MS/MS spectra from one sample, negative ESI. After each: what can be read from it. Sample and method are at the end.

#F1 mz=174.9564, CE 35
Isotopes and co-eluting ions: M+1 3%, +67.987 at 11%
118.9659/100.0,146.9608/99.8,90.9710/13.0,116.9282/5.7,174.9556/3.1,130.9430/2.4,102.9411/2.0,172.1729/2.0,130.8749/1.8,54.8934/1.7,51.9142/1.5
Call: Likely calcium adduct ion: CaC3H3O6-. RT 5.1 min.

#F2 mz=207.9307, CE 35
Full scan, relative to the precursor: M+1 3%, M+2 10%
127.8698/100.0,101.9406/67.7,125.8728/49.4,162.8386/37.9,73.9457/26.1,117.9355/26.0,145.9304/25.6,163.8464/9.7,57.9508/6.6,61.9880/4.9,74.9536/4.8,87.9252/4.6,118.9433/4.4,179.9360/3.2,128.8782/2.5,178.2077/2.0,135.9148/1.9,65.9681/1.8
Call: Likely inorganic or metal-containing ion. RT 5.1 min.

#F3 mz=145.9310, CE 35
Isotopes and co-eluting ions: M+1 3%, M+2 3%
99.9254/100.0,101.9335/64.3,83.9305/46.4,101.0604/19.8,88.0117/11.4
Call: Likely inorganic or metal-containing ion. RT 5.1 min.

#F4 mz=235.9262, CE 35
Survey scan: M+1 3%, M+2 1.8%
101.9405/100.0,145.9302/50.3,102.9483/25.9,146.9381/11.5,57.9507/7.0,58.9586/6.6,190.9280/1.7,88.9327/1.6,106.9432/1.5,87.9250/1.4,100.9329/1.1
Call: Likely inorganic or metal-containing ion. RT 5.1 min.

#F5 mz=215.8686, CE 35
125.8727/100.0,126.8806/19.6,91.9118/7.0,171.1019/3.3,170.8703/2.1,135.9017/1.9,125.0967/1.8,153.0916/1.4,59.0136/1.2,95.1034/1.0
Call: Likely inorganic or metal-containing ion. RT 5.1 min.

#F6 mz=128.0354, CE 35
128.0348/100.0 C5H6NO3- precursor,68.9980/12.8 C3HO2- (C2H5NO lost),67.9670/9.1
Call: Composition C5H6NO3-; not identified further. A better scan would help confirm this. RT 5.1 min.

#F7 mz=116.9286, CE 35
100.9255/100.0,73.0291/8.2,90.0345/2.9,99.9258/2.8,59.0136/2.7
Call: Likely inorganic or metal-containing ion. RT 5.1 min.

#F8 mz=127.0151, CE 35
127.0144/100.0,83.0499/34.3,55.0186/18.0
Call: Ion C4H3N2O3-, likely [M-H]- of C4H4N2O3; structure open. The spectrum may be mixed. RT 5.1 min.

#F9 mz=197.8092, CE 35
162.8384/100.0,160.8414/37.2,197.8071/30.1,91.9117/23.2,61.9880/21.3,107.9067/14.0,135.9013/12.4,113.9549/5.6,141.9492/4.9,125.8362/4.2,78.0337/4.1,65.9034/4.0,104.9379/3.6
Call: Likely inorganic or metal-containing ion. RT 5.1 min.

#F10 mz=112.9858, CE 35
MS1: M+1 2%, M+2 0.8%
68.9954/100.0 CF3- (CO2 lost),112.9852/3.4 C2F3O2- precursor,69.0343/2.0,85.0292/1.2
Call: Tentatively Trifluoroacetic acid, O=C(O)C(F)(F)F or a related isomer (C2HF3O2, [M-H]-). Likely class: Carboxylic acids and derivatives. RT 5.1 min.
Ranked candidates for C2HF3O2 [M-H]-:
Trifluoroacetic acid, O=C(O)C(F)(F)F: 49%
not listed: 51%

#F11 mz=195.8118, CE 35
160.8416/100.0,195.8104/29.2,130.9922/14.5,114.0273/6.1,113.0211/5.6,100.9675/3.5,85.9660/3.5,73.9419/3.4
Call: Likely inorganic or metal-containing ion. A better scan would help confirm this. RT 5.1 min.

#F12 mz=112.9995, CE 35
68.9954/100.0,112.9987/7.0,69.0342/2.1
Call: Composition C3HN2O3-; not identified further. Much of the strong signal is not assigned to this ion. The spectrum may be mixed. RT 5.1 min.

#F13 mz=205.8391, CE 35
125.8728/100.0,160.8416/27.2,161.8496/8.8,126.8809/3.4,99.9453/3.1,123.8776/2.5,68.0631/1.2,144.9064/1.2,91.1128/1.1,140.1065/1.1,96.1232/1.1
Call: Likely inorganic or metal-containing ion. RT 5.1 min.

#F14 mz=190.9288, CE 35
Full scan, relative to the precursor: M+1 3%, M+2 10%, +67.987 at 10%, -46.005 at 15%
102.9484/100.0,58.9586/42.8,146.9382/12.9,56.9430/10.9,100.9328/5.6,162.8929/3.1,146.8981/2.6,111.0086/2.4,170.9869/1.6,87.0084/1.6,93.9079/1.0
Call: Likely inorganic or metal-containing ion. RT 5.1 min.

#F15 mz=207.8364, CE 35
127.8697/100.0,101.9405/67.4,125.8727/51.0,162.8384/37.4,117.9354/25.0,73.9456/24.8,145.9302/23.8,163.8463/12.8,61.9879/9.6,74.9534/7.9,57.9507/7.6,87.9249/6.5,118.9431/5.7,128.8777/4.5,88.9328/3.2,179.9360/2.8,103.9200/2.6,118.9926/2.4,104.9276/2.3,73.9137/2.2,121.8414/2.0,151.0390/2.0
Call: Likely inorganic or metal-containing ion. The spectrum may be mixed. RT 5.1 min.

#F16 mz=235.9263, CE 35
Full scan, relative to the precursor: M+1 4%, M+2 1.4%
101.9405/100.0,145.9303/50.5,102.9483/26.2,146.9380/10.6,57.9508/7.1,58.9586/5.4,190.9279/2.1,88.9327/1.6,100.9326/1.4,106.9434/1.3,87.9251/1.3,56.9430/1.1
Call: Likely inorganic or metal-containing ion. RT 5.1 min.

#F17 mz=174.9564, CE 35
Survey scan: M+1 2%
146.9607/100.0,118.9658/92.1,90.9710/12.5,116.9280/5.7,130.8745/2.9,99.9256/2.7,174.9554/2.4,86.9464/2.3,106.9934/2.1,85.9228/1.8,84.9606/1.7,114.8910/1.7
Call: Likely calcium adduct ion: CaC3H3O6-. RT 5.1 min.

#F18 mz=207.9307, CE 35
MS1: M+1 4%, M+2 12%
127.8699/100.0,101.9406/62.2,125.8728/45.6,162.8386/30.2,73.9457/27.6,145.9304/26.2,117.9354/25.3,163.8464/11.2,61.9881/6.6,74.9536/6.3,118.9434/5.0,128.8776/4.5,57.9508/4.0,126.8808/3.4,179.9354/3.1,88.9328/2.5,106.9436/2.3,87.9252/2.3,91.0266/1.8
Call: Likely inorganic or metal-containing ion. RT 5.1 min.

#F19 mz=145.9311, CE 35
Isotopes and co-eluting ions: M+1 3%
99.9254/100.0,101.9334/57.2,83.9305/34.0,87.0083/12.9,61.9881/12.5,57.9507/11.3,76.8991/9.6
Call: Likely inorganic or metal-containing ion. RT 5.1 min.

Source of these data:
Organism: Homo sapiens
Mass spectrometer: Thermo Orbitrap Fusion Lumos Tribrid
Preparation in this study: Untargeted LC-MS on Orbitrap Fusion Lumos, HILIC and reversed-phase columns, each in positive and negative ionisation modes.
Clinical group: leukemia
Material: pre-infusion CD19 CAR-T cells
Method: reversed-phase negative mode
Run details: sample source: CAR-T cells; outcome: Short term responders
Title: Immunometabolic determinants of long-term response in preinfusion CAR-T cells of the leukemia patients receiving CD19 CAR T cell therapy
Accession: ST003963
